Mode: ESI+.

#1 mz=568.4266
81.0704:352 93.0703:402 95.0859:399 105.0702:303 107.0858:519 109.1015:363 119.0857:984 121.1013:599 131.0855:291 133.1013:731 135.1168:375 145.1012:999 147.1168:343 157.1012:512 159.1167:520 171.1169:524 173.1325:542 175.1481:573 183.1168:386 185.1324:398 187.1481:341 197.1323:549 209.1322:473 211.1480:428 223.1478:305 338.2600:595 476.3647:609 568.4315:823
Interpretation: Formula candidates: C38H54N3O+ (score 0.15, explains 100%). By mass alone: 173.1325 C13H17+, 145.1012 C11H13+, 133.1013 C10H13+, 121.1013 C9H13+, 119.0857 C9H11+. tR 447 s.

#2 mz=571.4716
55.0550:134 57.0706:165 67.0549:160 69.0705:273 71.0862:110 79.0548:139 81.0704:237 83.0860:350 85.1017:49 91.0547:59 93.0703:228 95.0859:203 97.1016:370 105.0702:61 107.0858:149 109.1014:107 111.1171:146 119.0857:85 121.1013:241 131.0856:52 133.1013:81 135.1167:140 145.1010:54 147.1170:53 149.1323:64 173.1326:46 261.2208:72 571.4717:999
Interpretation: Best ion formula, uncertain: C37H63O4+. tR 445 s.

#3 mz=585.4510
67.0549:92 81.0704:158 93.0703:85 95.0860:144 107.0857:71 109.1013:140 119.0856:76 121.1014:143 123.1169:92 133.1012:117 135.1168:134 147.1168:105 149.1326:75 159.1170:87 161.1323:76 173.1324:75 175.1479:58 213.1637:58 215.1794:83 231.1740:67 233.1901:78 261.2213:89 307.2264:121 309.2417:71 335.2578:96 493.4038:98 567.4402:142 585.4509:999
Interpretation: Best ion formula, uncertain: C37H61O5+. tR 437 s.

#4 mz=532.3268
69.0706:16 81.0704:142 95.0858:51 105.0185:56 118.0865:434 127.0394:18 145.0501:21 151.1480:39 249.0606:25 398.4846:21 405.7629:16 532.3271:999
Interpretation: Best ion formula, uncertain: C30H46NO7+. tR 396 s.
Structure candidates for C30H45NO7 [M+H]+, most likely first: 0.06 C=C1C(=O)C23C(O)CC4C(C)(C)C(=O)CCC4(C)C2CCC1C3OC(=O)C(NC(=O)OC(C)(C)C)C(C)C | 0.05 C=C1C(=O)C23C(OC(=O)C(NC(=O)OC(C)(C)C)C(C)C)CC4C(C)(C)C(=O)CCC4(C)C2CCC1C3O | 0.89 other

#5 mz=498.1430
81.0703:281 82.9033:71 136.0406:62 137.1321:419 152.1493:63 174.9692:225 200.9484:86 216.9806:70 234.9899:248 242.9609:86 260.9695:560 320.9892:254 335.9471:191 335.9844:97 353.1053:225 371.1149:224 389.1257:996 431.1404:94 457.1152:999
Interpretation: Formula candidates: C22H28NO10S+ (score 0.75, explains 83%). By mass alone: 137.1321 C10H17+, 81.0703 C6H9+. tR 359 s.

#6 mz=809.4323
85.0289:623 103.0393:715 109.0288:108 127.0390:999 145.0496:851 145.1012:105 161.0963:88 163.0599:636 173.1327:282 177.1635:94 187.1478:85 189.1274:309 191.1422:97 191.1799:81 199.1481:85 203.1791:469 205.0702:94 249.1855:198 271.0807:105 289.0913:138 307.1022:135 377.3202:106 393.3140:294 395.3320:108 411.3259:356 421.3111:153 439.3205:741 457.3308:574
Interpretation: Ion C42H65O15+, likely [M+H]+ of C42H64O15; structure open. tR 346 s.

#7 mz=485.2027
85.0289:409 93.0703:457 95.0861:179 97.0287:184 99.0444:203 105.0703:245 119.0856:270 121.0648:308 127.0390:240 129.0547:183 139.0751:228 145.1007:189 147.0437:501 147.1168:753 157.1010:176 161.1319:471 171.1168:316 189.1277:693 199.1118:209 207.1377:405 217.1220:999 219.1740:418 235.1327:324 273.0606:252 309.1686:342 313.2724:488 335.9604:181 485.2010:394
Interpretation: Best ion formula, uncertain: C23H33O11+. tR 333 s.

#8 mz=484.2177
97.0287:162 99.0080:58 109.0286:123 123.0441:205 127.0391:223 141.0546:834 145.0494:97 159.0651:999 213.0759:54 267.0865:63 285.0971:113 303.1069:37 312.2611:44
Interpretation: Best ion formula, uncertain: C23H34NO10+. tR 390 s.

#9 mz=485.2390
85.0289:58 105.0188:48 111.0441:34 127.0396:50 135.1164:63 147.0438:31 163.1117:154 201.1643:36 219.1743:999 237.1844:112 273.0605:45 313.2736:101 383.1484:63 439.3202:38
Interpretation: Formula candidates: C24H37O10+ (score 0.76, explains 93%). The first would be C24H36O10 as [M+H]+. By mass alone: 135.1164 C10H15+, 127.0396 C6H7O3+, 85.0289 C4H5O2+. tR 332 s.

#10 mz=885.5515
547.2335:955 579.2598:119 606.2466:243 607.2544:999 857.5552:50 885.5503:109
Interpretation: [M+H]+ of C55H72N4O6; a weak lead is Pheophytin-b, C=Cc1c(C)c2cc3nc(c4c5[nH]c(cc6nc(cc1[nH]2)C(C=O)=C6CC)c(C)c5C(=O)C4C(=O)OC)C(CCC(=O)OCC=C(C)CCCC(C)CCCC(C)CCCC(C)C)C3C or something close to it. Class: Tetrapyrroles and derivatives. tR 448 s.
Structure candidates for C55H72N4O6 [M+H]+, most likely first: 0.67 Pheophytin-b, C=Cc1c(C)c2cc3nc(c4c5[nH]c(cc6nc(cc1[nH]2)C(C=O)=C6CC)c(C)c5C(=O)C4C(=O)OC)C(CCC(=O)OCC=C(C)CCCC(C)CCCC(C)CCCC(C)C)C3C | 0.33 other

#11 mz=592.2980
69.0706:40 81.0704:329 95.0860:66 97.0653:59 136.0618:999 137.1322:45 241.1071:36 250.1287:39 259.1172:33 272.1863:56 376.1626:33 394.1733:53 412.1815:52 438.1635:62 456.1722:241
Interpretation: By mass alone: 97.0653 C6H9O+, 95.0860 C7H11+, 81.0704 C6H9+. tR 355 s.

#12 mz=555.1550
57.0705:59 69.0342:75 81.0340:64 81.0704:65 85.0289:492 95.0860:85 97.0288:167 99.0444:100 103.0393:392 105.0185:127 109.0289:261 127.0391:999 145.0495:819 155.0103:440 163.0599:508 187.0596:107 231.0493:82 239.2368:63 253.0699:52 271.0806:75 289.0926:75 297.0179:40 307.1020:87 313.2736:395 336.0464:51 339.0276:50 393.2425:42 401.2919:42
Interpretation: Best ion formula, uncertain: C21H31O17+. tR 363 s.

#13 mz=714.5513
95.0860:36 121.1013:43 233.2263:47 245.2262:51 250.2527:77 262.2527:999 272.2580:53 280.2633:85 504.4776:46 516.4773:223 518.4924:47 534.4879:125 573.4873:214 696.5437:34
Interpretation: Tentatively the lipid HexCer 34:2;O3 (C40H75NO9, [M+H]+). tR 436 s.

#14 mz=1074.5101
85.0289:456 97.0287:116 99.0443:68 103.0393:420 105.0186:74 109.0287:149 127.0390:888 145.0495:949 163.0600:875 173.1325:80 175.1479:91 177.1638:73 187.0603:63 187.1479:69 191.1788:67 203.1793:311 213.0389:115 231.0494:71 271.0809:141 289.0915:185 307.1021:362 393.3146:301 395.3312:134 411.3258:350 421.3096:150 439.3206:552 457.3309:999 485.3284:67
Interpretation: Ion C51H80NO23+, likely [M+NH4]+ of C51H76O23; structure open. tR 363 s.

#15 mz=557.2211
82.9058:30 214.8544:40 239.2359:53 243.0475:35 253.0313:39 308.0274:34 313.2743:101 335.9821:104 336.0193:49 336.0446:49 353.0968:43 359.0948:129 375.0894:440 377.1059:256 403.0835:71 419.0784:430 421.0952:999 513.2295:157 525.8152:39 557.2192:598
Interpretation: Best ion formula, uncertain: C24H38NaO13+. tR 343 s.

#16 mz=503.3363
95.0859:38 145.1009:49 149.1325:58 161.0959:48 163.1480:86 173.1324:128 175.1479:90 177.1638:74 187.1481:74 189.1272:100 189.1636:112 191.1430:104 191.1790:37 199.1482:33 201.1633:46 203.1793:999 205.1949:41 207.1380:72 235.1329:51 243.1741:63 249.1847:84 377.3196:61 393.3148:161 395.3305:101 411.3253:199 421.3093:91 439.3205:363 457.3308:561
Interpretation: Tentatively Medicagenic acid, CC1(C)CCC2(C(=O)O)CCC3(C)C(=CCC4C5(C)CC(O)C(O)C(C)(C(=O)O)C5CCC43C)C2C1 (C30H46O6, [M+H]+). tR 350 s.
Structure candidates for C30H46O6 [M+H]+, most likely first: 0.61 Medicagenic acid, CC1(C)CCC2(C(=O)O)CCC3(C)C(=CCC4C5(C)CC(O)C(O)C(C)(C(=O)O)C5CCC43C)C2C1 | 0.39 other

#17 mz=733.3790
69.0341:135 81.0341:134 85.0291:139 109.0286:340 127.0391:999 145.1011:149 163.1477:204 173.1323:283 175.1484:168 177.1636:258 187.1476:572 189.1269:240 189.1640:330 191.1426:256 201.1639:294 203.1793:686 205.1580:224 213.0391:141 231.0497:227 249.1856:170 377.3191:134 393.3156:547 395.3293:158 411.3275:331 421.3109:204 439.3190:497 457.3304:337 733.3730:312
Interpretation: Best ion formula, uncertain: C39H57O13+. Another ion of the same compound would help confirm this. tR 350 s.

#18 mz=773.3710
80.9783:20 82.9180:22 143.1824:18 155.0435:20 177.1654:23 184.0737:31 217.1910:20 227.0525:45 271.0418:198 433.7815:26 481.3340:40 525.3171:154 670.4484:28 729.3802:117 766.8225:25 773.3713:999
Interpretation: Ion C39H58NaO14+, likely [M+Na]+ of C39H58O14; structure open. tR 367 s.

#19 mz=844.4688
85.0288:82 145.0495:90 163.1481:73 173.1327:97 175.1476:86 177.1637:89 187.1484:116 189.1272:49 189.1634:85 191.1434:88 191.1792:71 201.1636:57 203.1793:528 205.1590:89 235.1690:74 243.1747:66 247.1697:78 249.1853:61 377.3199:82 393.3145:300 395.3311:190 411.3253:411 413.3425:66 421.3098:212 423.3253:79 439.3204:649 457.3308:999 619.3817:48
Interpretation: Likely 3-Glu-28-Glu Medicagenic acid (NMR), CC1(C)CCC2(C(=O)OC3OC(CO)C(O)C(O)C3O)CCC3(C)C(=CCC4C5(C)CC(O)C(OC6OC(CO)C(O)C(O)C6O)C(C)(C(=O)O)C5CCC43C)C2C1 or a close isomer (C42H66O16, [M+NH4]+). tR 338 s.

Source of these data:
Sample origin: Symphyotrichum dumosum
MS platform: Orbitrap Fusion
Material: stem
Setting: botanical garden, adult live plants
Project: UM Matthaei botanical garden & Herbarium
Keywords: Plant peptides
